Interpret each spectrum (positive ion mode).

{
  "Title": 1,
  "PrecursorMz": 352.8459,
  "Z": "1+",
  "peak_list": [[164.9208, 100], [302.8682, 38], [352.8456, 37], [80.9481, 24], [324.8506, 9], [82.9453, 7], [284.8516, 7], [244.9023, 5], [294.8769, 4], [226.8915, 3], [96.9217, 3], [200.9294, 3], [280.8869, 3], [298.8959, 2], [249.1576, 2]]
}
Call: Likely inorganic or metal-containing ion. Confidence 0.80. It comes off at 45 s.

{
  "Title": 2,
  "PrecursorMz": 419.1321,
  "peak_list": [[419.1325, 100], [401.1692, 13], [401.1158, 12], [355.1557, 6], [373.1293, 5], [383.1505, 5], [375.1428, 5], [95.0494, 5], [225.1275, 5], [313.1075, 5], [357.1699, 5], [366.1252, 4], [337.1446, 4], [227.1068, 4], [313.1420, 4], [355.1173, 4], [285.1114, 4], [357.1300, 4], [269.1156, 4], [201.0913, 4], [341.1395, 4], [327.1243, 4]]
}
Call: Tentative composition C19H24NaO9+. This ion alone may not settle the call. It comes off at 258 s.

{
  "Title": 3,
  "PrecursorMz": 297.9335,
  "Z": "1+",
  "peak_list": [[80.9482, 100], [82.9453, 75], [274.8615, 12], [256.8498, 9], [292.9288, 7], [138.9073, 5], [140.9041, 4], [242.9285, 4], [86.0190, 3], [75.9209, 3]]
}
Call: Likely inorganic or metal-containing ion. Confidence 0.80. It comes off at 38 s.

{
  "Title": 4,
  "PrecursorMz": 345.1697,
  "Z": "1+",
  "peak_list": [[345.1696, 100, "C20H25O5+ (precursor)"], [291.1964, 18], [299.1643, 17, "C19H23O3+"], [327.1602, 15, "C20H23O4+"], [281.1536, 12, "C19H21O2+"], [195.1172, 6, "C15H15+"], [253.1226, 6, "C17H17O2+"], [157.1017, 6, "C12H13+"], [119.0857, 6, "C9H11+"], [253.1598, 6, "C18H21O+"], [327.1250, 6], [299.1306, 6], [183.1163, 5, "C14H15+"], [145.1008, 5, "C11H13+"], [225.1280, 5, "C16H17O+"], [123.0806, 5, "C8H11O+"], [239.1433, 5, "C17H19O+"], [283.1702, 5, "C19H23O2+"], [285.1503, 5], [169.1014, 4, "C13H13+"], [147.1167, 4, "C11H15+"], [95.0494, 4, "C6H7O+"]]
}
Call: Composition C20H25O5+; not identified further. Confidence 1.00. It comes off at 390 s.

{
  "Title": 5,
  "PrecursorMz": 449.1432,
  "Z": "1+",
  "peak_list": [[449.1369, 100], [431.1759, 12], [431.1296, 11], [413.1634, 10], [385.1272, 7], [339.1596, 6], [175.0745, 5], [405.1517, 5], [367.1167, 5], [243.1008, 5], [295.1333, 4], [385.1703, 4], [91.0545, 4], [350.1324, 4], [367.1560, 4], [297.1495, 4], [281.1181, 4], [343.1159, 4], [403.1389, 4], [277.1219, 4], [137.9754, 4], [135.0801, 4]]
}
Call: Precursor loses CH2O2 to 403.1389, CH2O2 + H2O to 385.1272. By mass alone: 135.0801 C9H11O+, 91.0545 C7H7+. Possible markers: 91.0545 (benzyl or tropylium). It comes off at 261 s.

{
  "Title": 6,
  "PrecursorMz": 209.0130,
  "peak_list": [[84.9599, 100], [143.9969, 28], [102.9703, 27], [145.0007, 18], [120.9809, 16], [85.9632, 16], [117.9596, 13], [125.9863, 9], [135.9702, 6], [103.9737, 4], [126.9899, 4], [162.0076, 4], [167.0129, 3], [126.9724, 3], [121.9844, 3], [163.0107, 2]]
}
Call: Likely inorganic or metal-containing ion. Confidence 0.80. It comes off at 788 s.

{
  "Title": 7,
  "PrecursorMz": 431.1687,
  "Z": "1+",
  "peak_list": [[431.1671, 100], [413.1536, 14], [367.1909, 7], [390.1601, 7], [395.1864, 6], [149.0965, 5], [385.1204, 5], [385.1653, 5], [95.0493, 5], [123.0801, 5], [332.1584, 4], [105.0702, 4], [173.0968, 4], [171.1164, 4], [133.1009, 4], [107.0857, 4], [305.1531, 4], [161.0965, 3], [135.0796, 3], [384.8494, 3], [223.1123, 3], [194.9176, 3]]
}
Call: Tentative composition C21H28NaO8+. A better scan would help confirm this. It comes off at 363 s.

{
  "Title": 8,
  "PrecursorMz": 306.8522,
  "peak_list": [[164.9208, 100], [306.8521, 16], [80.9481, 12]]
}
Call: Likely inorganic or metal-containing ion. Confidence 0.80. It comes off at 44 s.

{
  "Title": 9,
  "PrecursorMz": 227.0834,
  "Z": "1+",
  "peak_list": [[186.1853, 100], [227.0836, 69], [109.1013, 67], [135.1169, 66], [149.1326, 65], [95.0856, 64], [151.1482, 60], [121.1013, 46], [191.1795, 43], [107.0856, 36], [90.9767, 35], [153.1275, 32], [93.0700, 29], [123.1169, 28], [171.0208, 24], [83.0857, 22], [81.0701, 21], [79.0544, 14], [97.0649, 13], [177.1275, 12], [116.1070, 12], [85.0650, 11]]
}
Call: Precursor loses C4H8 to 171.0208. By mass alone: 135.1169 C10H15+, 123.1169 C9H15+, 121.1013 C9H13+, 109.1013 C8H13+, 107.0856 C8H11+, 97.0649 C6H9O+, 95.0856 C7H11+, 93.0700 C7H9+, 85.0650 C5H9O+, 83.0857 C6H11+, 81.0701 C6H9+, 79.0544 C6H7+. It comes off at 585 s.

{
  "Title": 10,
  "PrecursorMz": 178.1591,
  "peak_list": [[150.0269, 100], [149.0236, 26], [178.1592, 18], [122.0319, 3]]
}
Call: Tentative composition C12H20N+. This ion alone may not settle the call. Some main peaks are unassigned, so the spectrum may be mixed. It comes off at 541 s.

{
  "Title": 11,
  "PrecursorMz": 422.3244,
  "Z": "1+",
  "peak_list": [[422.3246, 100, "C23H45NNaO4+ (precursor)"], [149.0235, 18], [127.1118, 16, "C8H15O+"], [89.0598, 7], [85.1013, 6, "C6H13+"], [121.1012, 5, "C9H13+"], [255.2330, 5, "C16H31O2+"], [133.0860, 5], [195.1228, 5], [109.1014, 4, "C8H13+"], [171.1378, 4, "C10H19O2+"], [297.2410, 4, "C16H34NaO3+"], [95.0858, 3, "C7H11+"], [404.3561, 3], [309.2395, 3, "C17H34NaO3+"], [172.1394, 2], [81.0698, 2, "C6H9+"], [277.2182, 2], [345.9349, 2], [97.0648, 2, "C6H9O+"], [107.0851, 2, "C8H11+"], [119.0858, 2, "C9H11+"]]
}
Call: Composition C23H45NNaO4+; not identified further. This ion alone may not settle the call. Confidence 0.97. It comes off at 668 s.

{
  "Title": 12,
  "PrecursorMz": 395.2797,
  "peak_list": [[89.0598, 100], [195.1229, 90, "C8H19O5+"], [133.0860, 54], [196.1263, 50], [90.0632, 22], [134.0894, 20], [85.1013, 15, "C6H13+"], [378.3288, 14], [237.1132, 12, "C13H17O4+"], [95.0856, 11, "C7H11+"], [107.0702, 10, "C4H11O3+"], [151.0967, 10, "C6H15O4+"], [209.1175, 10, "C12H17O3+"], [109.1014, 8, "C8H13+"], [81.0701, 8, "C6H9+"], [377.2475, 8], [121.1012, 7, "C9H13+"], [177.1124, 7], [107.0857, 6, "C8H11+"], [178.1160, 6], [135.1171, 6, "C10H15+"], [86.1047, 6]]
}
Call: Composition C23H39O5+; not identified further. A better scan would help confirm this. Confidence 0.91. It comes off at 665 s.

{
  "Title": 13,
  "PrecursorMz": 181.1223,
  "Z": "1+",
  "peak_list": [[181.1224, 100, "C11H17O2+ (precursor)"], [116.9721, 23], [153.1278, 22, "C10H17O+"], [111.0807, 20, "C7H11O+"], [135.1169, 18, "C10H15+"], [140.0684, 15], [123.0807, 13, "C8H11O+"], [95.0858, 12, "C7H11+"], [107.0857, 12, "C8H11+"], [116.0018, 10], [121.1013, 10, "C9H13+"], [139.9877, 7], [93.0700, 7, "C7H9+"], [135.0806, 6, "C9H11O+"], [81.0702, 5, "C6H9+"], [125.0963, 4, "C8H13O+"], [109.1014, 4, "C8H13+"], [117.0052, 3], [139.0756, 3, "C8H11O2+"], [139.1118, 3, "C9H15O+"], [91.0544, 3, "C7H7+"], [163.1114, 3, "C11H15O+"]]
}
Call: Likely formula C11H16O2 ([M+H]+, ion C11H17O2+). Confidence 0.85. It comes off at 571 s.

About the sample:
Source given for the study: environmental samples
Acquired on: Q Exactive
Preparation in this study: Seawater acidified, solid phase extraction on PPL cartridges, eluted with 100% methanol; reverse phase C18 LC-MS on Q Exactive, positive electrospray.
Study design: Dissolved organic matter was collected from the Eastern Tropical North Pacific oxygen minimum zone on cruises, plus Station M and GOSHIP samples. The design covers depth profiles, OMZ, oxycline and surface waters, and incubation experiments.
Extract: solid phase extraction (PPL), methanol
Material: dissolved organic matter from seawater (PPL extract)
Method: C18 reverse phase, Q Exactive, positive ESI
Title: Lab ETNP 2017 and 2018
MassIVE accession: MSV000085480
